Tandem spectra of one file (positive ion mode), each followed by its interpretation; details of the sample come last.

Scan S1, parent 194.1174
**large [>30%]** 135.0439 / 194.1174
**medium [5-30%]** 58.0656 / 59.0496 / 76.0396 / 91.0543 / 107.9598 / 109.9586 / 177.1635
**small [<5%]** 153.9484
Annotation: Neutral losses: C3H9N to 135.0439. Ion C11H16NO2+, likely [M+H]+ of C11H15NO2; structure open. Retention time: 1.8 min.

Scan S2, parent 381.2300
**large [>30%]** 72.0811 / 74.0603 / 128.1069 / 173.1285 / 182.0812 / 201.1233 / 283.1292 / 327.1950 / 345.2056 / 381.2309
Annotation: Low-mass fragments fit 74.0603 C3H8NO+, 72.0811 C4H10N+. No formula scored well. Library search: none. Retention time: 1.5 min.

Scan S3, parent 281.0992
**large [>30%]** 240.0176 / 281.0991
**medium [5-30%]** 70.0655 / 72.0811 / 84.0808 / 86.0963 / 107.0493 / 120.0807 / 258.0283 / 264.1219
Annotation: Low-mass fragments fit 86.0963 C5H12N+, 72.0811 C4H10N+, 70.0655 C4H8N+. No formula scored well. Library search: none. Retention time: 1.5 min.

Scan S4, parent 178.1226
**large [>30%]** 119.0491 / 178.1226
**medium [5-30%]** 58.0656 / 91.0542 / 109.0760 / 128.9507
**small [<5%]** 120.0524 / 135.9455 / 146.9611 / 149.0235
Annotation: Neutral losses: C3H9N to 119.0491. Fragments: 119.0491 C8H7O+, 58.0656 C3H8N+. Ion C11H16NO+, likely [M]+ of C11H16NO; structure open. Retention time: 1.6 min.
Ranked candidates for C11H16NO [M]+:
  0.17 (2-formylphenyl)methyl-trimethylazanium, C[N+](C)(C)Cc1ccccc1C=O
  0.14 trimethyl(phenacyl)azanium, C[N+](C)(C)CC(=O)c1ccccc1
  0.12 (3-formylphenyl)methyl-trimethylazanium, C[N+](C)(C)Cc1cccc(C=O)c1
  0.10 (4-formylphenyl)methyl-trimethylazanium, C[N+](C)(C)Cc1ccc(C=O)cc1
  0.47 not listed

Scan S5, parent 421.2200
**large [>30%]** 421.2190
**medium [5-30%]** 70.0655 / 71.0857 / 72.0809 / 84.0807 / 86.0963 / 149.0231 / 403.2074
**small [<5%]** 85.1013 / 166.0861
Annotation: Neutral losses: H2O to 403.2074. Low-mass fragments fit 72.0809 C4H10N+, 71.0857 C5H11+, 70.0655 C4H8N+. No formula scored well. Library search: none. Retention time: 1.6 min.

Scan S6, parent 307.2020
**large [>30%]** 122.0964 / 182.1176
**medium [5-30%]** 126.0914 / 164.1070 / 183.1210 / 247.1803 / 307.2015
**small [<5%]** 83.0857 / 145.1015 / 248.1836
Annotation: Neutral losses: C2H4O2 to 247.1803. Peaks explained: 247.1803 C15H23N2O+, 182.1176 C10H16NO2+, 122.0964 C8H12N+. Best ion formula, uncertain: C17H27N2O3+. Retention time: 1.8 min.

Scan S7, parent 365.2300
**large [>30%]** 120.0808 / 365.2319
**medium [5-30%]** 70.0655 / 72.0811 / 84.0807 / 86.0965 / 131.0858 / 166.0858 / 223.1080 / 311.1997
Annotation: Neutral losses: 3 H2O to 311.1997. Low-mass fragments fit 120.0808 C8H10N+, 84.0807 C5H10N+, 72.0811 C4H10N+. No formula scored well. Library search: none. Retention time: 1.6 min.

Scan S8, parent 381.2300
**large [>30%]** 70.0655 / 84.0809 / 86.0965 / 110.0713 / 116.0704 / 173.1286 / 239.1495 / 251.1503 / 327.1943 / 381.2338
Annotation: Low-mass fragments fit 116.0704 C5H10NO2+, 86.0965 C5H12N+, 70.0655 C4H8N+. Ranked ion formulas (unconfirmed): C22H29N4O2+ (score 0.15, explains 97%). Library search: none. Retention time: 1.8 min.

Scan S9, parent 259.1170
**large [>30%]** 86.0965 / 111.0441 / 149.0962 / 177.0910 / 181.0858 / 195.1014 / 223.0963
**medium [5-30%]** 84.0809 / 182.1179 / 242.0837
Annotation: Neutral losses: 2 H2O to 223.0963, CH2O2 + H2O to 195.1014. Low-mass fragments fit 86.0965 C5H12N+, 84.0809 C5H10N+. No formula scored well. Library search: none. Retention time: 1.5 min.

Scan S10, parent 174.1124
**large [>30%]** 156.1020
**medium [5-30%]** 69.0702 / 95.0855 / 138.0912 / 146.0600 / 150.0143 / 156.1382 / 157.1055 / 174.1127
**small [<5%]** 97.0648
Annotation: Neutral losses: H2O to 156.1020. Peaks explained: 156.1020 C8H14NO2+, 95.0855 C7H11+, 69.0702 C5H9+. Ion C8H16NO3+, likely [M+H]+ of C8H15NO3; structure open. Retention time: 1.5 min.

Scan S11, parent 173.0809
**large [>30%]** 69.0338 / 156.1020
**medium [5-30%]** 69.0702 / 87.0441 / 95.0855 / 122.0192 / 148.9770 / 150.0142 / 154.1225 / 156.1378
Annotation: Best ion formula, uncertain: C8H13O4+. Retention time: 1.7 min.

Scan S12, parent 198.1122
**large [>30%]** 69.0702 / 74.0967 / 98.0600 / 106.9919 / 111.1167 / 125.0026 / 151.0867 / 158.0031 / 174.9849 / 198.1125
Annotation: Neutral losses: C5H7NO3 to 69.0702. Main product ions: 111.1167 C8H15+, 98.0600 C5H8NO+, 74.0967 C4H12N+, 69.0702 C5H9+. Best ion formula, uncertain: C10H16NO3+. Retention time: 1.5 min.

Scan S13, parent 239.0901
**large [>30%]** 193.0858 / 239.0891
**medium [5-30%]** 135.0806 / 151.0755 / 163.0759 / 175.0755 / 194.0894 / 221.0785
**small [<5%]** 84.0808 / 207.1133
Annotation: Neutral losses: H2O to 221.0785, CH2O2 to 193.0858. Ranked ion formulas (unconfirmed): C12H15O5+ (score 0.87, explains 64%). The first would be C12H14O5 as [M+H]+. Under C12H15O5+: fragments: 193.0858 C11H13O3+, 151.0755 C9H11O2+, 135.0806 C9H11O+. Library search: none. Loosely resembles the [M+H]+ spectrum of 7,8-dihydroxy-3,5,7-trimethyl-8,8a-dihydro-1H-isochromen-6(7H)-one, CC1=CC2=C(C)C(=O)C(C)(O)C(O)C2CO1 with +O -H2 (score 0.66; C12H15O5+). Retention time: 1.9 min.

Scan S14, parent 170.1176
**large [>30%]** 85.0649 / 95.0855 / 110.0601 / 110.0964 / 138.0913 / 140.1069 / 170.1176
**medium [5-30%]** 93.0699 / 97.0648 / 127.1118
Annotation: Neutral losses: CH2O to 140.1069, CH4O to 138.0913, C2H4O2 to 110.0964, C2H5NO2 to 95.0855. Main product ions: 140.1069 C8H14NO+, 138.0913 C8H12NO+, 110.0601 C6H8NO+, 95.0855 C7H11+. Ion C9H16NO2+, likely [M+H]+ of C9H15NO2; structure open. Retention time: 1.9 min.

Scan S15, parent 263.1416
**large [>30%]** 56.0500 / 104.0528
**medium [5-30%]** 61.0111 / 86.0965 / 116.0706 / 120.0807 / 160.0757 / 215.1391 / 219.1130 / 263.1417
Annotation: Fragment formulas: 116.0706 C5H10NO2+, 104.0528 C4H10NS+, 56.0500 C3H6N+. Ion C11H23N2O3S+, likely [M+H]+ of C11H22N2O3S; structure open. Retention time: 1.7 min.
Ranked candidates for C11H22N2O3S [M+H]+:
  0.30 methionylisoleucine, CCC(C)C(NC(=O)C(N)CCSC)C(=O)O
  0.17 Met-Leu, CSCCC(N)C(=O)NC(CC(C)C)C(=O)O
  0.53 not listed

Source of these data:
Organism or sample type: Rattus norvegicus
Instrument: Q Exactive
Study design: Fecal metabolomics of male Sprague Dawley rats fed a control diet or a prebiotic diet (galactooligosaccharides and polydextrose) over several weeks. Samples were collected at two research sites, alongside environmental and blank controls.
Sample metadata: material: feces
Dataset: ONR RatStudy
